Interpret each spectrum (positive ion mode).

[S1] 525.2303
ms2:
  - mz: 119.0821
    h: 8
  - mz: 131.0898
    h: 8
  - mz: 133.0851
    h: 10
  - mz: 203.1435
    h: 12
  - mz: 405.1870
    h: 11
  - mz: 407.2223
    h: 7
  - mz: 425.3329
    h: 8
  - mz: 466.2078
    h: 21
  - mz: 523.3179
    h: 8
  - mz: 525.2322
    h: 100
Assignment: Best ion formula, uncertain: C24H38NaO11+. tR 4.9 min.

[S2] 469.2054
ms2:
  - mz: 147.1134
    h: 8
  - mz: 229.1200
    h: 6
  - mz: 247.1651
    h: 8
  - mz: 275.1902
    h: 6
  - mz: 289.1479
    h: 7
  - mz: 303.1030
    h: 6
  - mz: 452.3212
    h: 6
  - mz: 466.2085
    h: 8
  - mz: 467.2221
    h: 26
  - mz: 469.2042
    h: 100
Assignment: Best ion formula, uncertain: C21H34NaO10+. This scan alone may not settle the call. tR 5.0 min.

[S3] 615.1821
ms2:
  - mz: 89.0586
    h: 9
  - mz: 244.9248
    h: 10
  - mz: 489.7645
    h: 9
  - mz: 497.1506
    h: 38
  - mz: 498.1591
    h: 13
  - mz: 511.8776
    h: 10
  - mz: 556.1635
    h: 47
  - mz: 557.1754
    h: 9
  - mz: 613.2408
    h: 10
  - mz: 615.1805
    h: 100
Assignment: Small ions: 89.0586 C4H9O2+. Often a marker: 89.0586 (polyethylene glycol unit); isomers are possible. tR 5.0 min.

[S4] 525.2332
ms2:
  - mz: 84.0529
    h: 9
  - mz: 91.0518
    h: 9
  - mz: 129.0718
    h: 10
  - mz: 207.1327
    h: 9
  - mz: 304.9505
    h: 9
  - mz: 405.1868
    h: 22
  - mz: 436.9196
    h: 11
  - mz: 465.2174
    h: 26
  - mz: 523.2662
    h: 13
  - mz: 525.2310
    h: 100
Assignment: Best ion formula, uncertain: C24H38NaO11+. This scan alone may not settle the call. tR 5.0 min.

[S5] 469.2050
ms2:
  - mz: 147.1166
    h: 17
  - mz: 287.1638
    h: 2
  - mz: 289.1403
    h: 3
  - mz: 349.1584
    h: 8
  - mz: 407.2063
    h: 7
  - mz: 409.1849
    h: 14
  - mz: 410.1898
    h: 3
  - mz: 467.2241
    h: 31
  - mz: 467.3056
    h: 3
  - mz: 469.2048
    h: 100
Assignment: Ion formula C21H34NaO10+; adduct and structure open. This scan alone may not settle the call. tR 5.0 min.

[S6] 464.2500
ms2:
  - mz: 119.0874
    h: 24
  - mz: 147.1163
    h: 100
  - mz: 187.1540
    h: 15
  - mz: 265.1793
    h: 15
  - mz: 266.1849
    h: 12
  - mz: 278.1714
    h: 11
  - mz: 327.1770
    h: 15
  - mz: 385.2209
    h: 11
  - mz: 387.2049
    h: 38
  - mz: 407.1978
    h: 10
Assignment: Likely formula C21H34O10 ([M+NH4]+, ion C21H38NO10+). This scan alone may not settle the call. Confidence 0.84. tR 5.0 min.
Peak formulas, by exact mass: m/z 147.1163 C11H15+ | m/z 265.1793 C16H25O3+ | m/z 385.2209 C20H33O7+ (CH5NO3 lost)

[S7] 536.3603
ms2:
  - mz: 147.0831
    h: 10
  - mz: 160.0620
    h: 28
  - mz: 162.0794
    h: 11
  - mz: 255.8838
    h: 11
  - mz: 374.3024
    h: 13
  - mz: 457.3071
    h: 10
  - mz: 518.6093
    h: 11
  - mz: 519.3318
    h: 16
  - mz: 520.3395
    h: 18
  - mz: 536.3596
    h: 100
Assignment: Neutral losses: NH3 to 519.3318. tR 5.0 min.

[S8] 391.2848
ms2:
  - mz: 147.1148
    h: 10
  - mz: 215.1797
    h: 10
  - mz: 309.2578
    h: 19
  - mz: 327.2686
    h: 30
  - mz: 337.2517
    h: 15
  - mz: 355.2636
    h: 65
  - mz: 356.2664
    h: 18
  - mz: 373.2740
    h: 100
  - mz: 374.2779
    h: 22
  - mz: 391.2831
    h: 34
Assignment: [M+H]+ of C24H38O4; best candidate, uncertain: 12-Ketolithocholic acid, CC(CCC(=O)O)C1CCC2C3CCC4CC(O)CCC4(C)C3CC(=O)C12C. Class: Steroids and steroid derivatives. Confidence 0.59. tR 5.0 min.
Candidates for C24H38O4 [M+H]+, with the chance of each: 12-Ketolithocholic acid, CC(CCC(=O)O)C1CCC2C3CCC4CC(O)CCC4(C)C3CC(=O)C12C: 0.59 | CC(CCC(=O)O)C1CCC2C3CCC4CCCCC4(C)C3C(=O)C(O)C12C: 0.07 | 3beta-Hydroxy-11-oxo-5beta-cholan-24-oic Acid, CC(CCC(=O)O)C1CCC2C3CCC4CC(O)CCC4(C)C3C(=O)CC12C: 0.04 | 3a,7k-chenodeoxy-cholic-acid, CC(CCC(=O)O)C1CCC2C3C(=O)CC4CC(O)CCC4(C)C3CCC12C: 0.04 | 7beta-Hydroxy-12-oxo-5beta-cholan-24-oic Acid, CC(CCC(=O)O)C1CCC2C3C(O)CC4CCCCC4(C)C3CC(=O)C12C: 0.04 | something else: 0.22
Peak formulas, by exact mass: m/z 215.1797 C16H23+ | m/z 309.2578 C23H33+ (CH6O4 lost) | m/z 327.2686 C23H35O+ (CH2O2 + H2O lost) | m/z 337.2517 C24H33O+ (3 H2O lost) | m/z 355.2636 C24H35O2+ (2 H2O lost) | m/z 373.2740 C24H37O3+ (H2O lost) | m/z 391.2831 precursor

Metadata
Organism or sample type: Homo sapiens
Instrument: maXis impact HD
Study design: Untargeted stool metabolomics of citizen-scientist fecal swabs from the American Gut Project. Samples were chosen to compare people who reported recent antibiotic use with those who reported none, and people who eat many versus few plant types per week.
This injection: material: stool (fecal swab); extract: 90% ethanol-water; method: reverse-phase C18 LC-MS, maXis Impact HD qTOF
Dataset: American Gut Phase 1 - Metabolomics
